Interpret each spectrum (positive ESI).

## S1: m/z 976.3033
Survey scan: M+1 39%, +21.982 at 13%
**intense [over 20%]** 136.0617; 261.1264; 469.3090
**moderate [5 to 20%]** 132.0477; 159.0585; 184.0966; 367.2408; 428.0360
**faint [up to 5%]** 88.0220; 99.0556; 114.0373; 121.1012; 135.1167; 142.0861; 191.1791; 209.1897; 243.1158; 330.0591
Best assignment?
Ion C35H61N7O17P3S+, likely [M+H]+ of C35H60N7O17P3S; structure open. Likely class: Fatty Acyls. Confidence 0.98. Elutes at 593 s. Collision energy 30.
Peak assignments: m/z 132.0477 C5H10NOS+ | m/z 136.0617 C5H6N5+ | m/z 159.0585 C6H11N2OS+ | m/z 191.1791 C14H23+
Structure candidates for C35H60N7O17P3S [M+H]+, most likely first: tetradecenoyl-CoA, CCCCC=CCCCCCCCC(=O)SCCNC(=O)CCNC(=O)C(O)C(C)(C)COP(=O)(O)OP(=O)(O)OCC1OC(n2cnc3c(N)ncnc32)C(O)C1OP(=O)(O)O 30% | something else 70%

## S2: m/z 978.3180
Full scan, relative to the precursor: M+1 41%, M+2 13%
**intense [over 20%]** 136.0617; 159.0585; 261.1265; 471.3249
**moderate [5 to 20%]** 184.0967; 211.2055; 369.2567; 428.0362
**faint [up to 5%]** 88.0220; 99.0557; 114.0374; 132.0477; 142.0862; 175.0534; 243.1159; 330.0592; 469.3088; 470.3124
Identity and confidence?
Tentatively CCCCC(C)CCCCCCCC(=O)SCCNC(=O)CCNC(=O)C(O)C(C)(C)COP(=O)(O)OP(=O)(O)OCC1OC(n2cnc3c(N)ncnc32)C(O)C1OP(=O)(O)O or a related isomer (C35H62N7O17P3S, [M+H]+). Likely class: Fatty Acyls. Confidence 0.52. Elutes at 592 s. Collision energy 30.
Peak assignments: m/z 136.0617 C5H6N5+ | m/z 159.0585 C6H11N2OS+ | m/z 211.2055 C14H27O+

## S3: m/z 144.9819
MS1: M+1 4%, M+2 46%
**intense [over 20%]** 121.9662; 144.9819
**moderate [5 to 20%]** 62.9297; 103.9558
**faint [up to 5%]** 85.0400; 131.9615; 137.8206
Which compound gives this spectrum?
Reads as inorganic or metal-containing ion. Confidence 0.80. Elutes at 593 s. Collision energy 30.

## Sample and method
Species: Mus musculus
Acquired on: Thermo Q Exactive HF-X Orbitrap
Run details: extract: acetonitrile/methanol/water 4/4/2; treatment: fasting 18 h; material: Liver; genotype: hepatic Pptc7 knockout; method: HILIC positive mode
Study: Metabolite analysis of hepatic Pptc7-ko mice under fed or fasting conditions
